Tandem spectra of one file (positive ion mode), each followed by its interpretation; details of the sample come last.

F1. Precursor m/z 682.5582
252.268;0.12 C17H34N+
264.268;1.00 C18H34N+
282.279;0.11 C18H36NO+
502.497;0.03
504.513;0.05 C34H66NO+
520.507;0.04
Interpretation: Tentatively the lipid HexCer 34:1;O2 (C40H77NO8, [M+H-H2O]+). (p = 0.60). It comes off at 53.3 min.

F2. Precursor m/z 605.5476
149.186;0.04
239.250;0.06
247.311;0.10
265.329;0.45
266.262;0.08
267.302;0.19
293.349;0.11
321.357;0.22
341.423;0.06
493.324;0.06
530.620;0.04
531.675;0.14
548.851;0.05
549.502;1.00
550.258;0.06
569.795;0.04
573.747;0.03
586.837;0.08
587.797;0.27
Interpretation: The ion is C39H73O4+. A better scan would help confirm this. It comes off at 53.6 min.

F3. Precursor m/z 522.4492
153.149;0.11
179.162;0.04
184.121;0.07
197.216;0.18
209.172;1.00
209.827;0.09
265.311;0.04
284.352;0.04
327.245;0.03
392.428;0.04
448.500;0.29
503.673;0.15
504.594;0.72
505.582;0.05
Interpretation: The ion is C32H60NO4+. A better scan would help confirm this. Much of the strong signal is not assigned to this ion. It comes off at 53.6 min.

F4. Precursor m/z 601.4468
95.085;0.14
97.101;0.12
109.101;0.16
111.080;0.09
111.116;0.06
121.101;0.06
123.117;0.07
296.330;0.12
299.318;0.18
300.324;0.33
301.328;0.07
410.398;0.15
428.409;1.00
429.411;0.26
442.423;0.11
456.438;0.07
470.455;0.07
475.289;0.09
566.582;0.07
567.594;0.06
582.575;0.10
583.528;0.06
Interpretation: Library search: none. No confident formula. By mass alone: 123.117 C9H15+, 121.101 C9H13+, 111.116 C8H15+, 109.101 C8H13+, 97.101 C7H13+, 95.085 C7H11+. It comes off at 53.8 min.

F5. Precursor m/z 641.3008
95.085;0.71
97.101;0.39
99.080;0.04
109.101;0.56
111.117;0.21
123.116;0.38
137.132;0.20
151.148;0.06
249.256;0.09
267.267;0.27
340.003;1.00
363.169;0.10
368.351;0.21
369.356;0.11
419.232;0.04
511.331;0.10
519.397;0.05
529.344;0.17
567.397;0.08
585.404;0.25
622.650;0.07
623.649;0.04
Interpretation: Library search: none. No confident formula. By mass alone: 151.148 C11H19+, 137.132 C10H17+, 123.116 C9H15+, 111.117 C8H15+, 109.101 C8H13+, 97.101 C7H13+, 95.085 C7H11+. It comes off at 53.8 min.

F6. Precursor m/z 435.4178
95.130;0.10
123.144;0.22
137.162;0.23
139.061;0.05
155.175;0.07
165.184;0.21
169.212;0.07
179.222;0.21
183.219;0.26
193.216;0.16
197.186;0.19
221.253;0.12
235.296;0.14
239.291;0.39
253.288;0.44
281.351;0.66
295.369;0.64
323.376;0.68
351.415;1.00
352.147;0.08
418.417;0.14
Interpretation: The ion is C29H55O2+. A better scan would help confirm this. Much of the strong signal is not assigned to this ion. It comes off at 53.8 min.

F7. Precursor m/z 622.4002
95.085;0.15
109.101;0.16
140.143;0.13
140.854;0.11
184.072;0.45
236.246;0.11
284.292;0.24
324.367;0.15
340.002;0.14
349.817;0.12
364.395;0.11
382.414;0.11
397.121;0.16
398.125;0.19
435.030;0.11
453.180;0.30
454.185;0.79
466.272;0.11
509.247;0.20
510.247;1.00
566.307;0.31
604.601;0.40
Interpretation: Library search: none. No confident formula. By mass alone: 140.143 C9H18N+, 109.101 C8H13+, 95.085 C7H11+. It comes off at 53.9 min.

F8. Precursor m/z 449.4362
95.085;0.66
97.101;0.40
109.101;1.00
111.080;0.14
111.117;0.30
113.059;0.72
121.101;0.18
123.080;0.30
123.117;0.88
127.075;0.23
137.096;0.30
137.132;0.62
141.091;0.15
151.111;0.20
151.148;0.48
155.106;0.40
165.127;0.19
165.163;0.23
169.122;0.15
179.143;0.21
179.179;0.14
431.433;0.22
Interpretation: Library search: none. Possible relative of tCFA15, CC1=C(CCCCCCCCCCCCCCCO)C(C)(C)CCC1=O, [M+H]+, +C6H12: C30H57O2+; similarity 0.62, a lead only. Tentative formulas, best first: C30H57O2+ (96% of fragment height). By mass alone: 165.163 C12H21+, 151.148 C11H19+, 137.132 C10H17+, 123.117 C9H15+, 121.101 C9H13+, 111.117 C8H15+, 109.101 C8H13+, 97.101 C7H13+, 95.085 C7H11+. It comes off at 54.1 min.

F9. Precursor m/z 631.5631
93.070;0.07 C7H9+
95.085;0.57 C7H11+
97.101;0.18 C7H13+
107.085;0.08 C8H11+
109.101;0.40 C8H13+
111.117;0.08 C8H15+
121.101;0.14 C9H13+
123.117;0.20 C9H15+
133.101;0.05 C10H13+
135.116;0.09 C10H15+
137.132;0.09 C10H17+
147.117;0.04 C11H15+
149.132;0.05 C11H17+
151.148;0.05 C11H19+
161.132;0.03 C12H17+
165.163;0.05 C12H21+
175.148;0.05 C13H19+
177.163;0.04 C13H21+
267.267;0.07 C18H35O+
273.256;0.04 C20H33+
291.267;0.15 C20H35O+
631.564;1.00 C41H75O4+ precursor
Interpretation: Tentative composition C41H75O4+. It comes off at 54.4 min.

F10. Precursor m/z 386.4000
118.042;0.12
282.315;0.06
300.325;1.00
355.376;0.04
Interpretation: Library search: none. Tentative formulas, best first: C24H52NO2+ (83% of fragment height). It comes off at 54.7 min.

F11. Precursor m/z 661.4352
135.080;0.05 C9H11O+
203.143;1.00 C14H19O+
549.311;0.16 C34H46O4P+
605.374;0.18 C38H54O4P+
661.437;0.07 C42H62O4P+ precursor
Interpretation: Tentative composition C42H62O4P+. (p = 0.66). It comes off at 55.1 min.
Chance of each structure for C42H61O4P [M+H]+: 43% Cc1cc(CCCOp2oc3c(C(C)(C)C)cc(C(C)(C)C)cc3c3cc(C(C)(C)C)cc(C(C)(C)C)c3o2)cc(C(C)(C)C)c1O; 57% none of these

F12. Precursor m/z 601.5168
91.054;0.10 C7H7+
93.070;0.25 C7H9+
95.085;1.00 C7H11+
97.101;0.28 C7H13+
105.070;0.09 C8H9+
107.085;0.21 C8H11+
109.101;0.45 C8H13+
111.117;0.09 C8H15+
113.096;0.07 C7H13O+
119.085;0.08 C9H11+
121.101;0.35 C9H13+
123.117;0.19 C9H15+
133.101;0.09 C10H13+
135.116;0.25 C10H15+
137.132;0.11 C10H17+
139.111;0.06 C9H15O+
147.116;0.09 C11H15+
149.132;0.16 C11H17+
161.132;0.07 C12H17+
163.148;0.07 C12H19+
265.252;0.06 C18H33O+
601.511;0.09 C39H69O4+ precursor
Interpretation: C39H69O4+; most likely C39H70O5 as [M+H-H2O]+. No structure assigned. (p = 0.82). It comes off at 55.1 min.

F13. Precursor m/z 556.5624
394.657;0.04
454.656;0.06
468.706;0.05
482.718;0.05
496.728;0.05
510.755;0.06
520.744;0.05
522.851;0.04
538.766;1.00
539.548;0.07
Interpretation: Tentative composition C35H74NO3+. A better scan would help confirm this. Much of the strong signal is not assigned to this ion. It comes off at 55.2 min.

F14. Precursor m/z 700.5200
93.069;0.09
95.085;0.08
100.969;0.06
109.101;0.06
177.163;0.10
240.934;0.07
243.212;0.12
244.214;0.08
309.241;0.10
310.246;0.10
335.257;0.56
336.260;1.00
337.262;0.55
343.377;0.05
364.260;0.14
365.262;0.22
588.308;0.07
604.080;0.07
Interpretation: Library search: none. No confident formula. By mass alone: 109.101 C8H13+, 93.069 C7H9+. It comes off at 55.3 min.

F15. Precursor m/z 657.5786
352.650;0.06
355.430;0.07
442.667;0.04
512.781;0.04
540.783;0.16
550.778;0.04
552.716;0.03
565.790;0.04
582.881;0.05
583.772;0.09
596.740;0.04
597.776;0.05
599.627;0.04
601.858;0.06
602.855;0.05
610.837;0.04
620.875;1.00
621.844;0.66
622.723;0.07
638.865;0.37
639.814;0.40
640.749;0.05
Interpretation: Tentative composition C43H77O4+. A better scan would help confirm this. Much of the strong signal is not assigned to this ion. It comes off at 55.4 min.

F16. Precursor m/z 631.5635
93.070;0.09 C7H9+
95.085;0.59 C7H11+
97.101;0.30 C7H13+
107.085;0.08 C8H11+
109.101;0.41 C8H13+
111.117;0.13 C8H15+
113.096;0.04 C7H13O+
121.101;0.20 C9H13+
123.117;0.22 C9H15+
135.117;0.18 C10H15+
137.132;0.11 C10H17+
149.132;0.08 C11H17+
151.148;0.05 C11H19+
161.132;0.04 C12H17+
163.148;0.05 C12H19+
165.163;0.05 C12H21+
265.252;0.08 C18H33O+
267.268;0.06 C18H35O+
291.267;0.06 C20H35O+
293.283;0.08 C20H37O+
341.305;0.04 C21H41O3+
631.563;1.00 C41H75O4+ precursor
Interpretation: Tentative composition C41H75O4+. It comes off at 55.4 min.

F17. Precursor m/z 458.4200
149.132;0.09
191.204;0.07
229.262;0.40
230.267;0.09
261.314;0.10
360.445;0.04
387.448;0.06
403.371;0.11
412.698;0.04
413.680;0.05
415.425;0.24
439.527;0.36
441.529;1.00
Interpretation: Tentative composition C27H56NO4+. A better scan would help confirm this. Much of the strong signal is not assigned to this ion. It comes off at 55.5 min.

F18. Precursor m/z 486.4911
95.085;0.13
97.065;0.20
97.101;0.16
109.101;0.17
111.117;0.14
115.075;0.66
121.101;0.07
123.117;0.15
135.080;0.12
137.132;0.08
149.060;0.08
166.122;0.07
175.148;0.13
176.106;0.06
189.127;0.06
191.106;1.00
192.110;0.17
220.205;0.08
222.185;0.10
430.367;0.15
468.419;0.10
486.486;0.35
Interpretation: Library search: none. No confident formula. By mass alone: 137.132 C10H17+, 123.117 C9H15+, 121.101 C9H13+, 111.117 C8H15+, 109.101 C8H13+, 97.101 C7H13+, 95.085 C7H11+. It comes off at 55.5 min.

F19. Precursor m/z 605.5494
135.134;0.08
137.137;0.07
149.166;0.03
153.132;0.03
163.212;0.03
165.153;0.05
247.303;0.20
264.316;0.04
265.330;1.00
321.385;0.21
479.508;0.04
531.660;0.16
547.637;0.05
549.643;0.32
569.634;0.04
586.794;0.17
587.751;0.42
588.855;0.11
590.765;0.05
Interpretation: The ion is C39H73O4+. A better scan would help confirm this. It comes off at 55.6 min.

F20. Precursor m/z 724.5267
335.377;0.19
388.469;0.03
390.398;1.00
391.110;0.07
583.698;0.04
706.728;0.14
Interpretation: The ion is C41H75NO7P+. A better scan would help confirm this. Much of the strong signal is not assigned to this ion. It comes off at 55.6 min.

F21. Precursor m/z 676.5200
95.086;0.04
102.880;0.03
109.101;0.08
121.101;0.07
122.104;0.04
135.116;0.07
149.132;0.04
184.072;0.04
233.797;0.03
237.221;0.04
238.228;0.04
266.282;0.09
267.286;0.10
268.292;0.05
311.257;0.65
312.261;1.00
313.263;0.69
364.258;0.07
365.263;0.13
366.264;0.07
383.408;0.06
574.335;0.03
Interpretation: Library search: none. No confident formula. By mass alone: 135.116 C10H15+, 121.101 C9H13+, 109.101 C8H13+. It comes off at 55.7 min.

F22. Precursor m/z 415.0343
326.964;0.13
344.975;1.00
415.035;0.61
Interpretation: Reads as inorganic or metal-containing ion. (p = 0.80). It comes off at 56.1 min.

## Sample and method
Species: Homo sapiens
Instrument: LTQ Orbitrap Velos
Preparation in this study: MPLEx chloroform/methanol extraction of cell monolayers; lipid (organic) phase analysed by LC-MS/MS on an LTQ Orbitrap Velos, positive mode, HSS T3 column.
Sample metadata: material: primary human airway epithelial cells; time: 24 h; method: lipidomics LC-MS/MS positive mode, HSS T3 column, LTQ Orbitrap Velos; treatment: icMERS-CoV infection
Project: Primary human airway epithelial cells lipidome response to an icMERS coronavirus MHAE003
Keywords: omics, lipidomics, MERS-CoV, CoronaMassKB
